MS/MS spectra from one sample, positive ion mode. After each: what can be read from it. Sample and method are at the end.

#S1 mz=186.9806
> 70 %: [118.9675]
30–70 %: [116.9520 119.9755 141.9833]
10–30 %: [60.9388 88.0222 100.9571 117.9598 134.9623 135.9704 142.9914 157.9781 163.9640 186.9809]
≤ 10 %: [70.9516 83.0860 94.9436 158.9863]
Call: Likely inorganic or metal-containing ion. Observed at 229 s.

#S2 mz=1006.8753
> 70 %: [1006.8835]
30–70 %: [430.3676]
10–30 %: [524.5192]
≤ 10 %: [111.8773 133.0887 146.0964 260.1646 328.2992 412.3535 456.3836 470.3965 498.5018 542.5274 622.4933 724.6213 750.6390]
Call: Tentative composition C65H116NO6+. Observed at 230 s.
Peak formulas, by exact mass: 1006.8835 precursor; 750.6390 C49H84NO4+; 456.3836 C30H50NO2+; 430.3676 C28H48NO2+; 328.2992 C23H38N+; 260.1646 C16H22NO2+

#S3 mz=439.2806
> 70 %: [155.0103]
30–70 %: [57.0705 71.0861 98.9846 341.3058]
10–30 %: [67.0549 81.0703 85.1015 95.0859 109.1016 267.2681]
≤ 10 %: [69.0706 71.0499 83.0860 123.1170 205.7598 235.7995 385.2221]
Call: A weak lead: LPA 18:0, C21H43O7P, [M+H]+. Observed at 231 s.
Peak formulas, by exact mass: 341.3058 C21H41O3+ (loss of H3PO4); 267.2681 C18H35O+ (loss of C3H9O6P); 155.0103 C3H8O5P+; 123.1170 C9H15+; 109.1016 C8H13+; 98.9846 H4O4P+; 95.0859 C7H11+; 85.1015 C6H13+; 83.0860 C6H11+; 81.0703 C6H9+; 71.0861 C5H11+; 71.0499 C4H7O+; 69.0706 C5H9+; 67.0549 C5H7+; 57.0705 C4H9+

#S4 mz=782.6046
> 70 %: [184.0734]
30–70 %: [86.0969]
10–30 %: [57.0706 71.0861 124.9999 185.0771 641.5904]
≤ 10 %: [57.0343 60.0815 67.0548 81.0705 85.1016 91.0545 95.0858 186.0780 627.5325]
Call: Tentative composition C45H85NO7P+. This ion alone may not settle the call. Observed at 231 s.
Peak formulas, by exact mass: 641.5904 C43H77O3+ (loss of C2H8NO4P); 184.0734 C5H15NO4P+; 124.9999 C2H6O4P+; 95.0858 C7H11+; 91.0545 C7H7+; 86.0969 C5H12N+; 85.1016 C6H13+; 81.0705 C6H9+; 71.0861 C5H11+; 67.0548 C5H7+; 60.0815 C3H10N+; 57.0706 C4H9+; 57.0343 C3H5O+

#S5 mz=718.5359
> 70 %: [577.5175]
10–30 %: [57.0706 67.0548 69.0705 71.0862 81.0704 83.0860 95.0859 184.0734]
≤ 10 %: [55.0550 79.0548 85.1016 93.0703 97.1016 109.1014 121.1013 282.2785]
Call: The ion is C39H77NO8P+. Likely class: Glycerophospholipids. Observed at 231 s.
Peak formulas, by exact mass: 282.2785 C18H36NO+; 184.0734 C5H15NO4P+; 121.1013 C9H13+; 109.1014 C8H13+; 97.1016 C7H13+; 95.0859 C7H11+; 93.0703 C7H9+; 85.1016 C6H13+; 83.0860 C6H11+; 81.0704 C6H9+; 79.0548 C6H7+; 71.0862 C5H11+; 69.0705 C5H9+; 67.0548 C5H7+; 57.0706 C4H9+; 55.0550 C4H7+

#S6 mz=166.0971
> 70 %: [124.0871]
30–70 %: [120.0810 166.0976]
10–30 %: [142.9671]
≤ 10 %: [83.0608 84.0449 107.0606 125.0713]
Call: C8H12N3O+; most likely C8H11N3O as [M+H]+. No structure assigned. Observed at 233 s.
Peak formulas, by exact mass: 166.0976 precursor; 125.0713 C6H9N2O+ (loss of C2H3N); 124.0871 C6H10N3+ (loss of C2H2O); 107.0606 C6H7N2+ (loss of C2H5NO); 84.0449 C4H6NO+ (loss of C4H6N2); 83.0608 C4H7N2+ (loss of C4H5NO)

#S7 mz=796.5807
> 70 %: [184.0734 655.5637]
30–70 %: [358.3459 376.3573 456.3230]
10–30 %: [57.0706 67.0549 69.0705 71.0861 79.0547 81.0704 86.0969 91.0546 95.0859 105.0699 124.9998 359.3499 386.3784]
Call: Tentative composition C45H83NO8P+. Likely class: Glycerophospholipids. Observed at 234 s.
Peak formulas, by exact mass: 386.3784 C27H48N+; 376.3573 C25H46NO+; 184.0734 C5H15NO4P+; 124.9998 C2H6O4P+; 105.0699 C8H9+; 95.0859 C7H11+; 91.0546 C7H7+; 86.0969 C5H12N+; 81.0704 C6H9+; 79.0547 C6H7+; 71.0861 C5H11+; 69.0705 C5H9+; 67.0549 C5H7+; 57.0706 C4H9+

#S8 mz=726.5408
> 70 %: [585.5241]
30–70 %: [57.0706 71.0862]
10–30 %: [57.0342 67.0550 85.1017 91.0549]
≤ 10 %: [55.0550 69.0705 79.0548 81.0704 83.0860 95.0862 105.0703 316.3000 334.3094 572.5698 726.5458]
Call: Tentative composition C41H77NO7P+. Likely class: Glycerophospholipids. Observed at 235 s.
Peak formulas, by exact mass: 726.5458 precursor; 585.5241 C39H69O3+ (loss of C2H8NO4P); 316.3000 C22H38N+; 105.0703 C8H9+; 95.0862 C7H11+; 91.0549 C7H7+; 85.1017 C6H13+; 83.0860 C6H11+; 81.0704 C6H9+; 79.0548 C6H7+; 71.0862 C5H11+; 69.0705 C5H9+; 67.0550 C5H7+; 57.0706 C4H9+; 57.0342 C3H5O+; 55.0550 C4H7+

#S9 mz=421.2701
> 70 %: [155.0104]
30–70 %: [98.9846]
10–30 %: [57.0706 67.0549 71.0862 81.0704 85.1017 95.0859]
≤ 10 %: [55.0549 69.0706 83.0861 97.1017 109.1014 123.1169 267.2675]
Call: Tentative composition C21H42O6P+. Observed at 236 s.
Peak formulas, by exact mass: 155.0104 C3H8O5P+; 123.1169 C9H15+; 109.1014 C8H13+; 98.9846 H4O4P+; 97.1017 C7H13+; 95.0859 C7H11+; 85.1017 C6H13+; 83.0861 C6H11+; 81.0704 C6H9+; 71.0862 C5H11+; 69.0706 C5H9+; 67.0549 C5H7+; 57.0706 C4H9+; 55.0549 C4H7+
Structure candidates for C21H41O6P [M+H]+, most likely first: CPA(18:0/0:0), CCCCCCCCCCCCCCCCCC(=O)OCC1COP(=O)(O)O1: 0.41; other: 0.59

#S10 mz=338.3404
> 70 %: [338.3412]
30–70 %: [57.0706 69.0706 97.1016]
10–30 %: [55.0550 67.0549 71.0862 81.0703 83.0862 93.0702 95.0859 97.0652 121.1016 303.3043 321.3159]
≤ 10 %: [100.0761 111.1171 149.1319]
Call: C22H44NO+; most likely C22H43NO as [M+H]+. No structure assigned. This scan alone may not settle the call. Observed at 236 s.
Peak formulas, by exact mass: 338.3412 precursor; 321.3159 C22H41O+ (loss of NH3); 303.3043 C22H39+ (loss of H2O + NH3); 121.1016 C9H13+; 111.1171 C8H15+; 100.0761 C5H10NO+; 97.1016 C7H13+; 97.0652 C6H9O+; 95.0859 C7H11+; 93.0702 C7H9+; 83.0862 C6H11+; 81.0703 C6H9+; 71.0862 C5H11+; 69.0706 C5H9+; 67.0549 C5H7+; 57.0706 C4H9+; 55.0550 C4H7+

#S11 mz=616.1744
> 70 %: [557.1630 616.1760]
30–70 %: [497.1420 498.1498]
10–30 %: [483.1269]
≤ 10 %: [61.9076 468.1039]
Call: Ranked ion formulas (unconfirmed): C40H26NO6+ 0.08. Observed at 236 s.

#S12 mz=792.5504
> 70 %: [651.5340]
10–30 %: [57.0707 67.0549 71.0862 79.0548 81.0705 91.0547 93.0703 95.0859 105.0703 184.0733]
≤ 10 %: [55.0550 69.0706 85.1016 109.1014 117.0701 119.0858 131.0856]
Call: The ion is C45H79NO8P+. Observed at 237 s.
Peak formulas, by exact mass: 184.0733 C5H15NO4P+; 131.0856 C10H11+; 119.0858 C9H11+; 117.0701 C9H9+; 109.1014 C8H13+; 105.0703 C8H9+; 95.0859 C7H11+; 93.0703 C7H9+; 91.0547 C7H7+; 85.1016 C6H13+; 81.0705 C6H9+; 79.0548 C6H7+; 71.0862 C5H11+; 69.0706 C5H9+; 67.0549 C5H7+; 57.0707 C4H9+; 55.0550 C4H7+

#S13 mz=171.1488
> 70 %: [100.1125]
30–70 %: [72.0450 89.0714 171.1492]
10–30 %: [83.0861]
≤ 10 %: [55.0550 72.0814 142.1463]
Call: C9H19N2O+; most likely C9H18N2O as [M+H]+. No structure assigned. Observed at 237 s.
Peak formulas, by exact mass: 171.1492 precursor; 100.1125 C6H14N+ (loss of C3H5NO); 89.0714 C3H9N2O+ (loss of C6H10); 83.0861 C6H11+ (loss of C3H8N2O); 72.0814 C4H10N+ (loss of C5H9NO); 72.0450 C3H6NO+ (loss of C6H13N); 55.0550 C4H7+ (loss of C5H12N2O)

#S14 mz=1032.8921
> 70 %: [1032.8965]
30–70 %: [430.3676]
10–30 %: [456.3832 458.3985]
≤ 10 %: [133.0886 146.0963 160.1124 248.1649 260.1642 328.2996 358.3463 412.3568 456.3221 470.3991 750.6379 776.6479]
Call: Small ions: 160.1124 C11H14N+, 146.0963 C10H12N+. Observed at 238 s.

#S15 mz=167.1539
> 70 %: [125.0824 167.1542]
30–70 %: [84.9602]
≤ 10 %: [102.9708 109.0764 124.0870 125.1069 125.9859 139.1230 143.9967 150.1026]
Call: The ion is C10H19N2+. This scan alone may not settle the call. Much of the strong signal is not assigned to this ion. Observed at 239 s.

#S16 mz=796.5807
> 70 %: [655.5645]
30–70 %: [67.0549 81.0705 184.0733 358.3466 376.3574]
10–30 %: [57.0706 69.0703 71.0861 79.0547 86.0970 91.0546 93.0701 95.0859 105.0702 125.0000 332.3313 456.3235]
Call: Tentative composition C45H83NO8P+. Observed at 245 s.
Peak formulas, by exact mass: 456.3235 C25H47NO4P+; 376.3574 C25H46NO+; 358.3466 C25H44N+; 332.3313 C23H42N+; 184.0733 C5H15NO4P+; 125.0000 C2H6O4P+; 105.0702 C8H9+; 95.0859 C7H11+; 93.0701 C7H9+; 91.0546 C7H7+; 86.0970 C5H12N+; 81.0705 C6H9+; 79.0547 C6H7+; 71.0861 C5H11+; 69.0703 C5H9+; 67.0549 C5H7+; 57.0706 C4H9+

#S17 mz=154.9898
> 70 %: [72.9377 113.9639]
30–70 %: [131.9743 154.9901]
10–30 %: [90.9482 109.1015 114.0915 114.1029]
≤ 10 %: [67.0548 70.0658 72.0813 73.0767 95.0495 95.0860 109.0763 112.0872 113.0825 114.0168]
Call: Likely inorganic or metal-containing ion. Observed at 245 s.

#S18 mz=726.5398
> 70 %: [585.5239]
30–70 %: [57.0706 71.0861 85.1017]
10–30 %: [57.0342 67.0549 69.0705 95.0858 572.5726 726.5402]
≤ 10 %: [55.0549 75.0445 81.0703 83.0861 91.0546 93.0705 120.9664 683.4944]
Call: Tentative composition C41H77NO7P+. Observed at 247 s.
Peak formulas, by exact mass: 726.5402 precursor; 585.5239 C39H69O3+ (loss of C2H8NO4P); 95.0858 C7H11+; 93.0705 C7H9+; 91.0546 C7H7+; 85.1017 C6H13+; 83.0861 C6H11+; 81.0703 C6H9+; 75.0445 C3H7O2+; 71.0861 C5H11+; 69.0705 C5H9+; 67.0549 C5H7+; 57.0706 C4H9+; 57.0342 C3H5O+; 55.0549 C4H7+

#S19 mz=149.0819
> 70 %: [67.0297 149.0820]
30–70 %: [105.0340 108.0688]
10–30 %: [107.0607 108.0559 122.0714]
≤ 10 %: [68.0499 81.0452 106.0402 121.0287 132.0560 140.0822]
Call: C7H9N4+; most likely C7H8N4 as [M+H]+. No structure assigned. Observed at 247 s.
Peak formulas, by exact mass: 149.0820 precursor; 132.0560 C7H6N3+ (loss of NH3); 122.0714 C6H8N3+ (loss of HCN); 108.0688 C6H8N2+•; 108.0559 C5H6N3+ (loss of C2H3N); 107.0607 C6H7N2+ (loss of CH2N2); 81.0452 C4H5N2+ (loss of C3H4N2); 68.0499 C4H6N+ (loss of C3H3N3); 67.0297 C3H3N2+ (loss of C4H6N2)
Structure candidates for C7H8N4 [M+H]+, most likely first: (4,6-Dimethylpyrimidin-2-yl)cyanamide, Cc1cc(C)nc(NC#N)n1: 0.17; (2,6-dimethylpyrimidin-4-yl)cyanamide, Cc1cc(NC#N)nc(C)n1: 0.10; 5,7-dimethyl-[1,2,4]triazolo[1,5-a]pyrimidine, Cc1cc(C)n2ncnc2n1: 0.06; other: 0.67

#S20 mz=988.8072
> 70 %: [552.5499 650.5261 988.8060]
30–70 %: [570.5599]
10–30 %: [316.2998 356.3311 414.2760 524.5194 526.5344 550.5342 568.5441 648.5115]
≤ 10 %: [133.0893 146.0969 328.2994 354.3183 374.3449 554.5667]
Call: Small ions: 146.0969 C10H12N+. Observed at 248 s.

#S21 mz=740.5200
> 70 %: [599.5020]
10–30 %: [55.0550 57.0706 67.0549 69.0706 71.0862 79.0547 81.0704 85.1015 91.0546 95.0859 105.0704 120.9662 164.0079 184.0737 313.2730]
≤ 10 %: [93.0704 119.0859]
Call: The ion is C41H75NO8P+. Observed at 250 s.
Peak formulas, by exact mass: 313.2730 C19H37O3+; 184.0737 C5H15NO4P+; 119.0859 C9H11+; 105.0704 C8H9+; 95.0859 C7H11+; 93.0704 C7H9+; 91.0546 C7H7+; 85.1015 C6H13+; 81.0704 C6H9+; 79.0547 C6H7+; 71.0862 C5H11+; 69.0706 C5H9+; 67.0549 C5H7+; 57.0706 C4H9+; 55.0550 C4H7+

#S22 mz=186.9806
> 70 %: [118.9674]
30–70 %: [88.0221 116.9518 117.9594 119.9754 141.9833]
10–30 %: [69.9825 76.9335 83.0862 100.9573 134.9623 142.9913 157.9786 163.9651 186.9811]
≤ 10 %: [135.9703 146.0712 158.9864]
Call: Likely inorganic or metal-containing ion. Observed at 251 s.

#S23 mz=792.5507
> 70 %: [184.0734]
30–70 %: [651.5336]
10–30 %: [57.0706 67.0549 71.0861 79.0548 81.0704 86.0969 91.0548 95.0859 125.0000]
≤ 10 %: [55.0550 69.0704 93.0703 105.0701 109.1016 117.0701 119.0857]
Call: Tentative composition C45H79NO8P+. Likely class: Glycerophospholipids. Observed at 252 s.
Peak formulas, by exact mass: 184.0734 C5H15NO4P+; 125.0000 C2H6O4P+; 119.0857 C9H11+; 117.0701 C9H9+; 109.1016 C8H13+; 105.0701 C8H9+; 95.0859 C7H11+; 93.0703 C7H9+; 91.0548 C7H7+; 86.0969 C5H12N+; 81.0704 C6H9+; 79.0548 C6H7+; 71.0861 C5H11+; 69.0704 C5H9+; 67.0549 C5H7+; 57.0706 C4H9+; 55.0550 C4H7+

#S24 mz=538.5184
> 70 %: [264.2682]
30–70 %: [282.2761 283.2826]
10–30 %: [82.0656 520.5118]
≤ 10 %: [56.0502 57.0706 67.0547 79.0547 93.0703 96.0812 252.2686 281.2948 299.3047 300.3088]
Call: A weak lead: Cer 34:1;O2, C34H67NO3, [M+H]+. Observed at 255 s.
Peak formulas, by exact mass: 520.5118 C34H66NO2+ (loss of H2O); 264.2682 C18H34N+; 252.2686 C17H34N+; 96.0812 C6H10N+; 93.0703 C7H9+; 82.0656 C5H8N+; 79.0547 C6H7+; 67.0547 C5H7+; 57.0706 C4H9+; 56.0502 C3H6N+

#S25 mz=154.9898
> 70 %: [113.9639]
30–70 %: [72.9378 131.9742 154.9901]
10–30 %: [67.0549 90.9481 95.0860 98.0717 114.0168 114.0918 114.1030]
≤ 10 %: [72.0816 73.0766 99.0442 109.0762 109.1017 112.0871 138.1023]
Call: Probably not a sample metabolite as such: iron adduct ion, FeC4H7N2O+. Observed at 255 s.

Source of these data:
MS platform: Q Exactive Plus
Sample metadata: method: C8 column, positive mode, Q Exactive Plus; run type: pooled QC
Project: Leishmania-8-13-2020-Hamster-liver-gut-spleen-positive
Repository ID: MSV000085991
